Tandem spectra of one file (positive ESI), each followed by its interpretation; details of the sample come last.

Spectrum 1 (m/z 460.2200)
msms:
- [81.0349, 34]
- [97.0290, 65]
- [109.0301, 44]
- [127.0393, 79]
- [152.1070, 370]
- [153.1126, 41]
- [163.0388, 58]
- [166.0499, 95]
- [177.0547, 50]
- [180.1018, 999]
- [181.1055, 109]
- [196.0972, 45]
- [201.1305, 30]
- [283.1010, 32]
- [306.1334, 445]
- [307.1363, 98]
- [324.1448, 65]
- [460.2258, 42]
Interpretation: Small ions: 127.0393 C6H7O3+, 97.0290 C5H5O2+. No confident formula. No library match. RT = 169 s

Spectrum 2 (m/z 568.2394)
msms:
- [81.0349, 31]
- [97.0288, 72, "C5H5O2+"]
- [109.0299, 42]
- [127.0392, 74, "C6H7O3+"]
- [152.1070, 349, "C9H14NO+"]
- [153.1107, 46]
- [163.0390, 52, "C9H7O3+"]
- [180.0801, 33]
- [180.1018, 999, "C10H14NO2+"]
- [181.0495, 294, "C9H9O4+"]
- [181.1052, 113]
- [182.0532, 45]
- [199.0631, 31]
- [306.1334, 452, "C16H20NO5+"]
- [307.1366, 108]
- [324.1442, 42, "C16H22NO6+"]
Interpretation: Tentative composition C27H38NO12+. (p = 0.82). RT = 169 s

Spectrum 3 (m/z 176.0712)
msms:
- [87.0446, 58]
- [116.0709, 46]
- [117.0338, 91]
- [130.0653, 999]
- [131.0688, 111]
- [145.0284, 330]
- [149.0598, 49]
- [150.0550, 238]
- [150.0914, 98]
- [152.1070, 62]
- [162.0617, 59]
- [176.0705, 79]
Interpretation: Losses from the precursor: CH5N to 145.0284, CH2O2 to 130.0653. Formula candidates: C10H10NO2+ (score 0.76, explains 72%). If right, neutral C10H9NO2, [M+H]+. Under C10H10NO2+: assigned ions: 150.0550 C8H8NO2+, 149.0598 C9H9O2+, 145.0284 C9H5O2+, 130.0653 C9H8N+, 117.0338 C8H5O+, 87.0446 C4H7O2+. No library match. RT = 170 s

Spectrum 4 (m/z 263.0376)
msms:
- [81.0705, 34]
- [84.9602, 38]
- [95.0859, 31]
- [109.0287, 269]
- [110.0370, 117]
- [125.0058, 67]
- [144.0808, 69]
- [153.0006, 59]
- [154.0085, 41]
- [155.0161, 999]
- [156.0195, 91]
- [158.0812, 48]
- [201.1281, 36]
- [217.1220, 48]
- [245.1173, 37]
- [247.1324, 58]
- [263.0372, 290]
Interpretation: Formula candidates: C13H11O4S+ (score 0.71, explains 60%). If right, neutral C13H10O4S, [M+H]+. Under C13H11O4S+: fragment formulas: 155.0161 C7H7O2S+, 153.0006 C7H5O2S+, 125.0058 C6H5OS+, 109.0287 C6H5O2+. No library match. RT = 171 s

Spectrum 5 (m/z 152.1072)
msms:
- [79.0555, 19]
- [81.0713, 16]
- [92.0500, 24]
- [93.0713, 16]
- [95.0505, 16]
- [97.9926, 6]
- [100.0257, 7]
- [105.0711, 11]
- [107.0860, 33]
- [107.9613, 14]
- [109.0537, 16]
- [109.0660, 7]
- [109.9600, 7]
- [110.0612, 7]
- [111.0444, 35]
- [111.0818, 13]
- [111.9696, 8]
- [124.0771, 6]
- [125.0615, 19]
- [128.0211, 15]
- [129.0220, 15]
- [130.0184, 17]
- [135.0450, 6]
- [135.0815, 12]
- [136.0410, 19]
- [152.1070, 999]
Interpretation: The ion is C9H14NO+. Possibly formed in the source. RT = 172 s

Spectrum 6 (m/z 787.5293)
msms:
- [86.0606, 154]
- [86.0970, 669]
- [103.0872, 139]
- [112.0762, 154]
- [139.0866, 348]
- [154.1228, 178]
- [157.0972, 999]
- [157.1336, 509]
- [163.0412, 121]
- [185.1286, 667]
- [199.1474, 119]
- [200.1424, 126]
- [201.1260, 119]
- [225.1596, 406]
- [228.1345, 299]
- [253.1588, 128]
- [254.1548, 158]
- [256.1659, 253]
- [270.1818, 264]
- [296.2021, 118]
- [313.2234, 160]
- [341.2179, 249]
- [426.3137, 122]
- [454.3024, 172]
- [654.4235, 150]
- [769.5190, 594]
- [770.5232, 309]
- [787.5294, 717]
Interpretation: Losses from the precursor: H2O to 769.5190. Small ions: 154.1228 C9H16NO+, 112.0762 C6H10NO+, 103.0872 C4H11N2O+, 86.0970 C5H12N+, 86.0606 C4H8NO+. No confident formula. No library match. RT = 175 s

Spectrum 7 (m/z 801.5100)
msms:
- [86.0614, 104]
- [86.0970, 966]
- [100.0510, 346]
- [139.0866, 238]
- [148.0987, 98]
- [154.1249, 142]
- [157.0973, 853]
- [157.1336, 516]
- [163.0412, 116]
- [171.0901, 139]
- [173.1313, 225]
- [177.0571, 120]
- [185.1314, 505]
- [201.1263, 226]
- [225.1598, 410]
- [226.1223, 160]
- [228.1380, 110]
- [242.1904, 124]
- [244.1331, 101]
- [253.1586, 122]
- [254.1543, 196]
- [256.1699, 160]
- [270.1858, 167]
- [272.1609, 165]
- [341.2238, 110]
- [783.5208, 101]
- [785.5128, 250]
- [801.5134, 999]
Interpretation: Small ions: 157.0973 C7H13N2O2+, 100.0510 C3H6N3O+, 86.0970 C5H12N+. No confident formula. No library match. RT = 178 s

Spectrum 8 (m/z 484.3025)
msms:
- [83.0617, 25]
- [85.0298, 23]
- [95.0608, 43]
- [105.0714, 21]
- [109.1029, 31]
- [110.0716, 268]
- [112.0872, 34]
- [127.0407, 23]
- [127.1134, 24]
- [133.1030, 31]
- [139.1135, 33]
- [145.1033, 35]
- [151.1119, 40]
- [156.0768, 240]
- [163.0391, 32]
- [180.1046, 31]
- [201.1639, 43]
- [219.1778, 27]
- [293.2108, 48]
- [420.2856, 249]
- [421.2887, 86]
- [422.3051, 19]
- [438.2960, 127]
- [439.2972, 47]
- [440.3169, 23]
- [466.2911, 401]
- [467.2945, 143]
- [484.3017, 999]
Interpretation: Small ions: 156.0768 C6H10N3O2+, 151.1119 C10H15O+, 112.0872 C5H10N3+, 110.0716 C5H8N3+, 95.0608 C5H7N2+. Formula candidates: C24H42N3O7+ (score 0.33, explains 65%). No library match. RT = 180 s

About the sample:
Species: Zea mays
Acquired on: Q-Exactive
Sample: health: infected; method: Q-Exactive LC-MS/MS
Data set: 3D-Maize I
Repository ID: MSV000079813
